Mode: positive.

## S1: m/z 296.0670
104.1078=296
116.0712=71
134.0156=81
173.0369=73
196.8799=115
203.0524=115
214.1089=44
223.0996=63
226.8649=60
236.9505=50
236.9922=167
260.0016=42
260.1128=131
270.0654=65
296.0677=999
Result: Likely Glycero-3-phosphocholine, C[N+](C)(C)CCOP(=O)([O-])OCC(O)CO (C8H20NO6P, [M+K]+). This scan alone may not settle the call. Retention time: 16 s.
Peak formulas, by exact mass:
- 104.1078: C5H14NO+ choline
- 116.0712: C5H10NO2+
- 173.0369: C7H10O3P+
- 236.9922: C5H11KO6P+ (*CCOP(=O)([O-])OCC(O)CO)
- 296.0677: precursor
Possible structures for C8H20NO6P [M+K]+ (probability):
- Glycero-3-phosphocholine, C[N+](C)(C)CCOP(=O)([O-])OCC(O)CO 0.81
- none of these 0.19

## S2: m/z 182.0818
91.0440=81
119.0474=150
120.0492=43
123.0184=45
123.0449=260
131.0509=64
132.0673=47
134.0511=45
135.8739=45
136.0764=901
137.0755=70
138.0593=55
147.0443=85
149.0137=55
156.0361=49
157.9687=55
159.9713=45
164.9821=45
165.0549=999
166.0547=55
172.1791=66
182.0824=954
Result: Best structure, with high confidence: Tyrosine, NC(Cc1ccc(O)cc1)C(=O)O (C9H11NO3, [M+H]+). This scan alone may not settle the call. Retention time: 24 s.
Peak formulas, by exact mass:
- 123.0449: C7H7O2+
- 136.0764: C8H10NO+ tyrosine immonium
- 147.0443: C9H7O2+
- 165.0549: C9H9O3+
- 182.0824: precursor
Possible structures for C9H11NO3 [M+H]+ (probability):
- Tyrosine, NC(Cc1ccc(O)cc1)C(=O)O 0.91
- none of these 0.09

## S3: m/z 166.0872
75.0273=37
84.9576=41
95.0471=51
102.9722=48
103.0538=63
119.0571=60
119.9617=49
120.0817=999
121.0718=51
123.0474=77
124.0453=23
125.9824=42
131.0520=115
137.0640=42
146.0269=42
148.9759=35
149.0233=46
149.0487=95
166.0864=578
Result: Likely Phenylalanine, NC(Cc1ccccc1)C(=O)O (C9H11NO2, [M+H]+). Likely class: Carboxylic acids and derivatives. This scan alone may not settle the call. Retention time: 29 s.
Peak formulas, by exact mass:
- 103.0538: C8H7+
- 120.0817: C8H10N+ phenylalanine immonium
- 166.0864: precursor
Possible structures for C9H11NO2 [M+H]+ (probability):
- Phenylalanine, NC(Cc1ccccc1)C(=O)O 0.85
- none of these 0.15

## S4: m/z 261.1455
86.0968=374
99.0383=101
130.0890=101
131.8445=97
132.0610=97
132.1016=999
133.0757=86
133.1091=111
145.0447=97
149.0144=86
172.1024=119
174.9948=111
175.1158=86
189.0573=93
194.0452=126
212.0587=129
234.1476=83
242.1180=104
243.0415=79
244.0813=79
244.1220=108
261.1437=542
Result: Ion C11H21N2O5+, likely [M+H]+ of C11H20N2O5; structure open. Retention time: 32 s.
Peak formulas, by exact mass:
- 86.0968: C5H12N+
- 132.1016: C6H14NO2+
- 133.0757: C8H9N2+
- 261.1437: precursor
Possible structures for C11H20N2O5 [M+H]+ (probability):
- gamma-Glu-Ile, CCC(C)C(NC(=O)CCC(N)C(=O)O)C(=O)O 0.17
- 2-[[(4S)-4-amino-4-carboxybutanoyl]amino]hexanoic acid, CCCCC(NC(=O)CCC(N)C(=O)O)C(=O)O 0.11
- gamma-Glutamylleucine, CC(C)CC(NC(=O)CCC(N)C(=O)O)C(=O)O 0.08
- none of these 0.64

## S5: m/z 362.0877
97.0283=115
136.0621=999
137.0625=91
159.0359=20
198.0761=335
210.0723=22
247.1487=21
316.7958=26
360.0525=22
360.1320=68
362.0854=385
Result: Ion C11H17N5O7P+, likely [M+H]+ of C11H16N5O7P; structure open. Retention time: 40 s.
Peak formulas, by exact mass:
- 97.0283: C5H5O2+
- 136.0621: C5H6N5+
- 362.0854: precursor
Possible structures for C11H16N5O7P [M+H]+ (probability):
- COP(=O)(O)OCC1OC(n2cnc3c(N)ncnc32)C(O)C1O 0.16
- none of these 0.84

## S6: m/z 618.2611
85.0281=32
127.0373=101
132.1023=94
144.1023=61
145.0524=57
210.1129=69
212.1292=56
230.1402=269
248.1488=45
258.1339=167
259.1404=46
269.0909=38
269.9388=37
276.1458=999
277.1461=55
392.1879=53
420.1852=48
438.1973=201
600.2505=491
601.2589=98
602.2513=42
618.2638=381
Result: Ion C24H44NO17+, likely [M+H]+ of C24H43NO17; structure open. Retention time: 49 s.
Peak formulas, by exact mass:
- 132.1023: C6H14NO2+
- 144.1023: C7H14NO2+
- 210.1129: C11H16NO3+
- 212.1292: C11H18NO3+
- 230.1402: C11H20NO4+
- 248.1488: C11H22NO5+
- 258.1339: C12H20NO5+
- 276.1458: C12H22NO6+
- 438.1973: C18H32NO11+
- 600.2505: C24H42NO16+
- 618.2638: precursor

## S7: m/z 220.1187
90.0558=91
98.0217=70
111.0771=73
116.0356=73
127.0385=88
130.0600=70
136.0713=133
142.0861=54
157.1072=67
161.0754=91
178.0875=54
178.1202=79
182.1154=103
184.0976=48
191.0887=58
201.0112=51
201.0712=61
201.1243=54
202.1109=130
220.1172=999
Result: Ion C9H18NO5+, likely [M+H]+ of C9H17NO5; structure open. Retention time: 54 s.

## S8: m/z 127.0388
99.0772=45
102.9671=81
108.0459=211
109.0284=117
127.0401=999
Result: Ion formula C6H7O3+; adduct and structure open. Retention time: 62 s.

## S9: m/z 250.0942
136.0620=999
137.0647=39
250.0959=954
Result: No annotation. Retention time: 69 s.

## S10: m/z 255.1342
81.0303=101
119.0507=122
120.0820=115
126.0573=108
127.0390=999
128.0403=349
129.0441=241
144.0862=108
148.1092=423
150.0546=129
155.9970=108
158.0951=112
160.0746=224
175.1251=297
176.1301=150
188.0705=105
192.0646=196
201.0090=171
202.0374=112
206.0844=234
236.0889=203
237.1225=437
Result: Ion formula probably C12H19N2O4+. Retention time: 81 s.

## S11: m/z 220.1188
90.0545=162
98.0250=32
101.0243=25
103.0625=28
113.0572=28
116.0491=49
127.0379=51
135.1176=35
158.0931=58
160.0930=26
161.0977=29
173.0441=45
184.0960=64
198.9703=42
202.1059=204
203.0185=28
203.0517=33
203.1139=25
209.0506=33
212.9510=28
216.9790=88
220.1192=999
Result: Ion formula C9H18NO5+; adduct and structure open. Retention time: 88 s.

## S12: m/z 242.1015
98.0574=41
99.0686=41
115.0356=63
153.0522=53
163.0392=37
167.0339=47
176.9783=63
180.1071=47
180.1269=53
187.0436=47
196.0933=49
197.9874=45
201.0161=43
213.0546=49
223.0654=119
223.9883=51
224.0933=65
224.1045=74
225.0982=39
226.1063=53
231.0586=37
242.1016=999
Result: Ion formula C9H17NNaO5+; adduct and structure open. Another ion of the same compound would help confirm this. Retention time: 89 s.

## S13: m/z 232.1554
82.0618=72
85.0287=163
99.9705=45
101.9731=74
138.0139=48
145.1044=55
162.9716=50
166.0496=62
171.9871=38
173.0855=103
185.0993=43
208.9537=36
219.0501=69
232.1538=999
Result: Ion formula probably C11H22NO4+. Retention time: 94 s.

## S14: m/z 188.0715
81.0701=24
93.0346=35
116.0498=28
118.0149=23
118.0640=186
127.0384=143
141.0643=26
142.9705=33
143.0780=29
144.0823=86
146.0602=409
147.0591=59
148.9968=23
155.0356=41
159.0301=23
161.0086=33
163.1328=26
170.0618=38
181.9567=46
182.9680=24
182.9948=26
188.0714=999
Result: Ion formula C11H10NO2+; adduct and structure open. Retention time: 96 s.

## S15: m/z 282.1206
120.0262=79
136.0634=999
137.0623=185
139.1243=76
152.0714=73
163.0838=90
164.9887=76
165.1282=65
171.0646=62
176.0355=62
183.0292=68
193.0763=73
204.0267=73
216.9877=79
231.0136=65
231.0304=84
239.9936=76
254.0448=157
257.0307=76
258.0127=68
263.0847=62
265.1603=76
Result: Ion formula probably C11H16N5O4+. Retention time: 98 s.
Peak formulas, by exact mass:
- 136.0634: C7H8N2O+•
- 152.0714: C8H10NO2+
- 176.0355: C9H6NO3+

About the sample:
Organism or sample type: Mus musculus
Acquired on: Bruker impact HD (Q-TOF)
Preparation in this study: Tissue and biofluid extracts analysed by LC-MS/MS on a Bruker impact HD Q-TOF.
This injection: treatment: saline (vehicle control); time: embryonic day 17.5; material: maternal liver
Title: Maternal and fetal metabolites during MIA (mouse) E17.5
